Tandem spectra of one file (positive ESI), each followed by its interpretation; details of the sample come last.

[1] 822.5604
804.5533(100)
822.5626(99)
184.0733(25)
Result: Probably PC 38:6;O, C46H80NO9P, as [M+H]+. RT = 263 s.
Assigned peaks: 184.0733 = C5H15NO4P+; 804.5533 = C46H79NO8P+ (loss of H2O); 822.5626 = C46H81NO9P+ precursor

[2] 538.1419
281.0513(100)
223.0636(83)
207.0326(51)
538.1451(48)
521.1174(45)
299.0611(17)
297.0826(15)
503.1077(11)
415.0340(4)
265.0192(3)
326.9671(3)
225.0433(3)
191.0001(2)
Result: Precursor loses NH3 to 521.1174, H2O + NH3 to 503.1077. RT = 265 s

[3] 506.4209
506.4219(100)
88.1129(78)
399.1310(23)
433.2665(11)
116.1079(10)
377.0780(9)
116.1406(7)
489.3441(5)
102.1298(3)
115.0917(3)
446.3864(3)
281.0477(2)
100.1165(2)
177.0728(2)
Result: Low-mass fragments fit 116.1079 C6H14NO+, 88.1129 C5H14N+. RT = 297 s

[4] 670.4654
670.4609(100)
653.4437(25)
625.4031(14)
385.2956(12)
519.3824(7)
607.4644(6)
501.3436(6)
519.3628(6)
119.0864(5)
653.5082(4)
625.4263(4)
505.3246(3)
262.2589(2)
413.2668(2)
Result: Precursor loses NH3 to 653.4437. Low-mass fragments fit 119.0864 C9H11+. RT = 298 s

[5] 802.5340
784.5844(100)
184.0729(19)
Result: Best ion formula, uncertain: C46H77NO8P+. Some main peaks are unassigned, so the spectrum may be mixed. RT = 305 s

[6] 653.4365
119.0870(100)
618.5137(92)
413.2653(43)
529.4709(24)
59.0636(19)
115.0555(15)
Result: Best ion formula, uncertain: C40H61O7+. Another ion of the same compound would help confirm this. RT = 325 s

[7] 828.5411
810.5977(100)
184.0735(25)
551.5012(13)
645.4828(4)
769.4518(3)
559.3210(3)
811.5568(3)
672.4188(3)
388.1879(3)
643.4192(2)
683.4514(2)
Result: Best ion formula, uncertain: C46H78NNaO8P+. The selected precursor is its M+2 isotope peak. RT = 326 s

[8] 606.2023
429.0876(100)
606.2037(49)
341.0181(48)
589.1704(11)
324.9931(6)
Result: Reads as siloxane background ion. RT = 332 s

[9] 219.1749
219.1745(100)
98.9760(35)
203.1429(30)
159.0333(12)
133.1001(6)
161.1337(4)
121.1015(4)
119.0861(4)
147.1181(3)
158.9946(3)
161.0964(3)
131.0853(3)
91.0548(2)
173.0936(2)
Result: Composition C15H23O+; not identified further. RT = 337 s

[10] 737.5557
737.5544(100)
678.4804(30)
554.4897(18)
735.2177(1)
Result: Composition C40H79N2NaO6P+; not identified further. A better scan would help confirm this. RT = 338 s

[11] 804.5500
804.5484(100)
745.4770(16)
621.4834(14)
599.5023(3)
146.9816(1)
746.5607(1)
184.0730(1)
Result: Ion C44H80NNaO8P+, likely [M+Na]+ of C44H80NO8P; structure open. Likely class: Glycerophospholipids. RT = 356 s.
Assigned peaks: 146.9816 = C2H5NaO4P+; 745.4770 = C41H71NaO8P+ (loss of C3H9N); 804.5484 = C44H80NNaO8P+ precursor

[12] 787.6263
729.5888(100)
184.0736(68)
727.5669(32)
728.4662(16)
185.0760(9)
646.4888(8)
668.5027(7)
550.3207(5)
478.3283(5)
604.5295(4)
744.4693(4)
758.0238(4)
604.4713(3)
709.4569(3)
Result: Probably SM 39:2;O3, C44H87N2O7P, as [M+H]+. RT = 361 s.
Assigned peaks: 184.0736 = C5H15NO4P+; 478.3283 = C24H49NO6P+; 604.5295 = C38H70NO4+ (loss of C6H18NO3P); 727.5669 = C42H80O7P+ (loss of C2H8N2); 729.5888 = C41H82N2O6P+ (loss of C3H6O)

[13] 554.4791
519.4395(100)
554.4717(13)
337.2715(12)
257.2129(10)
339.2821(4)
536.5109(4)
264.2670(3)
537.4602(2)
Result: Formula candidates: C33H64NO5+ (score 0.17, explains 47%). RT = 386 s

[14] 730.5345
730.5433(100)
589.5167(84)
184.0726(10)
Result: Composition C40H77NO8P+; not identified further. A better scan would help confirm this. RT = 399 s

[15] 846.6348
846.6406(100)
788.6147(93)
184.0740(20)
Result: Ion C50H89NO7P+, likely [M+H]+ of C50H88NO7P; structure open. RT = 436 s.
Assigned peaks: 184.0740 = C5H15NO4P+; 788.6147 = C48H85O6P+•; 846.6406 = C50H89NO7P+ precursor

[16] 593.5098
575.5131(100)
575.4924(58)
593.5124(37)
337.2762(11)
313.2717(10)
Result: Best ion formula, uncertain: C37H69O5+. A better scan would help confirm this. RT = 459 s

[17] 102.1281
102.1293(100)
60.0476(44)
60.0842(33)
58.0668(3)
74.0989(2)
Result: Best ion formula, uncertain: C6H16N+. RT = 469 s

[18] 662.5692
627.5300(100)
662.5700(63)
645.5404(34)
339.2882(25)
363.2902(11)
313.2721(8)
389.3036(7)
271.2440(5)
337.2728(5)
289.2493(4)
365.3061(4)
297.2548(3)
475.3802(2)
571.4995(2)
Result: Best ion formula, uncertain: C41H76NO5+. A better scan would help confirm this. RT = 473 s

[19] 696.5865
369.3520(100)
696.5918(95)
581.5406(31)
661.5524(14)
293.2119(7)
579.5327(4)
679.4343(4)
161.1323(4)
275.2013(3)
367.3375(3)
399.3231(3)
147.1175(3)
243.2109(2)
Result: Best ion formula, uncertain: C45H78NO4+. Likely class: Steroids and steroid derivatives. RT = 497 s.
Assigned peaks: 293.2119 = C18H29O3+; 369.3520 = C27H45+; 696.5918 = C45H78NO4+ precursor

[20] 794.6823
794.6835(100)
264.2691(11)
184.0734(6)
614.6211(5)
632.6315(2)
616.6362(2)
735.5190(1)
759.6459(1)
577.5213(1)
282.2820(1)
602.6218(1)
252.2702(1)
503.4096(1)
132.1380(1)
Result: Precursor loses C6H10O5 to 632.6315, C6H12O6 to 614.6211. Low-mass fragments fit 132.1380 C7H18NO+. RT = 501 s

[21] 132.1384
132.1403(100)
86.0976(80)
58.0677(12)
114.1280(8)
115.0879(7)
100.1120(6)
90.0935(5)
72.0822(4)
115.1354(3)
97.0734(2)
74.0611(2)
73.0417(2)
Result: Precursor loses C2H6O to 86.0976. Formula candidates: C7H18NO+ (score 0.76, explains 50%). The first would be C7H17NO as [M+H]+. Under C7H18NO+: fragment formulas: 114.1280 C7H16N+, 100.1120 C6H14N+, 86.0976 C5H12N+. RT = 510 s

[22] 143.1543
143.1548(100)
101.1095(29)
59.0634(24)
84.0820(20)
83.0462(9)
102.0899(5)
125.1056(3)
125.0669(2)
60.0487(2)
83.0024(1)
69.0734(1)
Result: Best ion formula, uncertain: C8H19N2+. The call may need more than this one scan. RT = 510 s

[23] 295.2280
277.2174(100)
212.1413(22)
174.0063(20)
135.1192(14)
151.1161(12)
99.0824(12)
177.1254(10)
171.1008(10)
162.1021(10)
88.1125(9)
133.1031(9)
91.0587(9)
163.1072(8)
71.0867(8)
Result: Low-mass fragments fit 88.1125 C5H14N+, 71.0867 C5H11+. RT = 511 s

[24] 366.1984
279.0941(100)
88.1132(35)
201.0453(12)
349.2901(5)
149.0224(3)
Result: Formula candidates: C22H28N3S+ (score 0.76, explains 84%). The first would be C22H27N3S as [M+H]+. Under C22H28N3S+: fragment formulas: 279.0941 C17H15N2S+, 88.1132 C5H14N+. RT = 515 s

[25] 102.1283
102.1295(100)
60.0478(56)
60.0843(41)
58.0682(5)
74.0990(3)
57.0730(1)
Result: Best ion formula, uncertain: C6H16N+. RT = 518 s

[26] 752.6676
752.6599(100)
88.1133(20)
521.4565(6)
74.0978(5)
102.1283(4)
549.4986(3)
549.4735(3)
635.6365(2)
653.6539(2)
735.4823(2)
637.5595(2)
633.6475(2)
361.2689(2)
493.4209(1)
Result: Low-mass fragments fit 102.1283 C6H16N+, 88.1133 C5H14N+. RT = 527 s

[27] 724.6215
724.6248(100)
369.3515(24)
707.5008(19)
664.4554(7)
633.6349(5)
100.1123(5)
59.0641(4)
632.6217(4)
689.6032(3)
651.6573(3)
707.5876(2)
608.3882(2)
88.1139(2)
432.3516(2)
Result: Best ion formula, uncertain: C47H82NO4+. RT = 529 s

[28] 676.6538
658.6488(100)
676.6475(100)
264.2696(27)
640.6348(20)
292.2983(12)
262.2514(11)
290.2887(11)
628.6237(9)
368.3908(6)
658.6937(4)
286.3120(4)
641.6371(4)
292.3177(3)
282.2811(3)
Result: Precursor loses H2O to 658.6488, 2 H2O to 640.6348. Formula candidates: C44H86NO3+ (score 0.21, explains 47%). RT = 534 s

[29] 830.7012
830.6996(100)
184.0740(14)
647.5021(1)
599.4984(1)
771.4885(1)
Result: Probably PC O-40:1, C48H96NO7P, as [M+H]+. RT = 537 s.
Assigned peaks: 184.0740 = C5H15NO4P+; 647.5021 = C36H72O7P+ (loss of C12H25N); 830.6996 = C48H97NO7P+ precursor

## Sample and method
Sample origin: Rattus norvegicus
Study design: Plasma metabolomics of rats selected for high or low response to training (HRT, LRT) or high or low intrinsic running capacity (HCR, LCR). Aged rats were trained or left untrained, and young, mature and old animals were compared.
Method: RP LC-QTOF
Material: plasma
Title: Metabolomics Workbench ST000759 - GNPS - Age and exercise effect on metabolomics in rats
Tags: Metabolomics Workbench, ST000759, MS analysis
